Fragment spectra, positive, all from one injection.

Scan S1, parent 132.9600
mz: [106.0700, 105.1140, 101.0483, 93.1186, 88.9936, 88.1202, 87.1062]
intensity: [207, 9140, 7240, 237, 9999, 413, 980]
Reads as inorganic or metal-containing ion. A better scan would help confirm this. (p = 0.78). It comes off at 647 s.

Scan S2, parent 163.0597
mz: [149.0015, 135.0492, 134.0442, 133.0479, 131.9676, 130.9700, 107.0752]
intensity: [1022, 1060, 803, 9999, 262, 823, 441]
Ion formula probably C6H11O5+. A better scan would help confirm this. It comes off at 647 s.

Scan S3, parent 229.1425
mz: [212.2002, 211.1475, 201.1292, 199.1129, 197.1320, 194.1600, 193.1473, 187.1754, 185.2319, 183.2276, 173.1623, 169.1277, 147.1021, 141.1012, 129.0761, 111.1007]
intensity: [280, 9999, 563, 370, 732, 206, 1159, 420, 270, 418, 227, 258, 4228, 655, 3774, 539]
Ion formula probably C12H21O4+. A better scan would help confirm this. Some main peaks are unassigned, so the spectrum may be mixed. It comes off at 648 s.

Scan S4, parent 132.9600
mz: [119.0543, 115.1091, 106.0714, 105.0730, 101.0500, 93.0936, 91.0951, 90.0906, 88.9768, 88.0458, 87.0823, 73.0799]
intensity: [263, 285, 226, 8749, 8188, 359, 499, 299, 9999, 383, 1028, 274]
Reads as inorganic or metal-containing ion. A better scan would help confirm this. (p = 0.78). It comes off at 648 s.

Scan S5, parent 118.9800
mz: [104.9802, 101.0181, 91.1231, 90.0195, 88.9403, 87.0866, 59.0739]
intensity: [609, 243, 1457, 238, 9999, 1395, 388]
Reads as inorganic or metal-containing ion. A better scan would help confirm this. (p = 0.78). It comes off at 648 s.

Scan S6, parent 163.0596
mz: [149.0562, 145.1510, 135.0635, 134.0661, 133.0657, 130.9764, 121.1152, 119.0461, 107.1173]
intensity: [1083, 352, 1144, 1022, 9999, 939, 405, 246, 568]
Precursor loses CO to 135.0635. Ion formula probably C6H11O5+. A better scan would help confirm this. Some main peaks are unassigned, so the spectrum may be mixed. It comes off at 648 s.

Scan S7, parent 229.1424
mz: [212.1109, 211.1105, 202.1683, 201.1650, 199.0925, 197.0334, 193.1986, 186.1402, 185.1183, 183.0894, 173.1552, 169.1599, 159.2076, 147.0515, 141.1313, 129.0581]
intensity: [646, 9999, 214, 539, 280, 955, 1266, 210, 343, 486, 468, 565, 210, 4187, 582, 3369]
Ion formula probably C12H21O4+. A better scan would help confirm this. Some main peaks are unassigned, so the spectrum may be mixed. It comes off at 648 s.

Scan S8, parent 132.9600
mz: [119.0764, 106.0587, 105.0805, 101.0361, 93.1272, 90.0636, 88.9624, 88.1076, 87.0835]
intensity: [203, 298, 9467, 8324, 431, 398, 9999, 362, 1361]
Reads as inorganic or metal-containing ion. A better scan would help confirm this. (p = 0.78). It comes off at 649 s.

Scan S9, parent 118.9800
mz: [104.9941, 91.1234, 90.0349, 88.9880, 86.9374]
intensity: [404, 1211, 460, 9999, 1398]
Reads as inorganic or metal-containing ion. A better scan would help confirm this. (p = 0.78). It comes off at 649 s.

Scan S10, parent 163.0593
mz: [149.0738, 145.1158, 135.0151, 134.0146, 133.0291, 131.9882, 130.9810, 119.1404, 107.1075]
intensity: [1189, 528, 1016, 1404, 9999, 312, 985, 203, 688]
Ion formula probably C6H11O5+. A better scan would help confirm this. Some main peaks are unassigned, so the spectrum may be mixed. It comes off at 649 s.

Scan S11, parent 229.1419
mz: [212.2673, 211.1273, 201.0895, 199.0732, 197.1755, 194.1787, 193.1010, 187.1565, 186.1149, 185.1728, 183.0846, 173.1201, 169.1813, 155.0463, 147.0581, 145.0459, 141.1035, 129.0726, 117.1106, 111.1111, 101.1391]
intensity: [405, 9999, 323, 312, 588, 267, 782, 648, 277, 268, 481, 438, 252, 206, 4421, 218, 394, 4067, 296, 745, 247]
Ion formula probably C12H21O4+. A better scan would help confirm this. It comes off at 649 s.

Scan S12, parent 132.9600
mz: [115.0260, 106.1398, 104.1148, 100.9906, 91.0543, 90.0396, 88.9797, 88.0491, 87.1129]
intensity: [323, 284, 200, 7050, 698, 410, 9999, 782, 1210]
Reads as inorganic or metal-containing ion. A better scan would help confirm this. (p = 0.78). It comes off at 650 s.

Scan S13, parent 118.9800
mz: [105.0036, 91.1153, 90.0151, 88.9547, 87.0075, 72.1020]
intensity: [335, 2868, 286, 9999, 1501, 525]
Reads as inorganic or metal-containing ion. A better scan would help confirm this. (p = 0.77). It comes off at 650 s.

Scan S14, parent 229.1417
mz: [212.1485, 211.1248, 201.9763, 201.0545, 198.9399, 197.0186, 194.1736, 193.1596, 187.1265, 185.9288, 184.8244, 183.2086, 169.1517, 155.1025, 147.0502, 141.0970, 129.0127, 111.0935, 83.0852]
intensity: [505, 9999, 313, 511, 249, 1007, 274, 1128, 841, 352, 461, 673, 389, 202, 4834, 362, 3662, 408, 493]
Ion formula probably C12H21O4+. A better scan would help confirm this. Some main peaks are unassigned, so the spectrum may be mixed. It comes off at 650 s.

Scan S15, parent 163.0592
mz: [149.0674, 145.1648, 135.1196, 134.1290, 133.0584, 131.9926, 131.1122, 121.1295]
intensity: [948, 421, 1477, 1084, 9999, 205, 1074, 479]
Ion formula probably C6H11O5+. A better scan would help confirm this. Some main peaks are unassigned, so the spectrum may be mixed. It comes off at 650 s.

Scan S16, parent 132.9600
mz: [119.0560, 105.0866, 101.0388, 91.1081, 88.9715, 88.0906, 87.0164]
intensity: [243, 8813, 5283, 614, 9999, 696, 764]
Reads as inorganic or metal-containing ion. A better scan would help confirm this. (p = 0.78). It comes off at 651 s.

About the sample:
Organism: Homo sapiens
MS platform: LTQ Orbitrap Velos (Thermo Scientific)
Study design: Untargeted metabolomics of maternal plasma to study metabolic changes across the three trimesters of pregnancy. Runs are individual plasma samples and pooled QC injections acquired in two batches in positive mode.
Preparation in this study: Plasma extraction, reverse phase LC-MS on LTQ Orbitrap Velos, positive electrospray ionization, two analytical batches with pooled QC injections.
Material: maternal plasma
Title: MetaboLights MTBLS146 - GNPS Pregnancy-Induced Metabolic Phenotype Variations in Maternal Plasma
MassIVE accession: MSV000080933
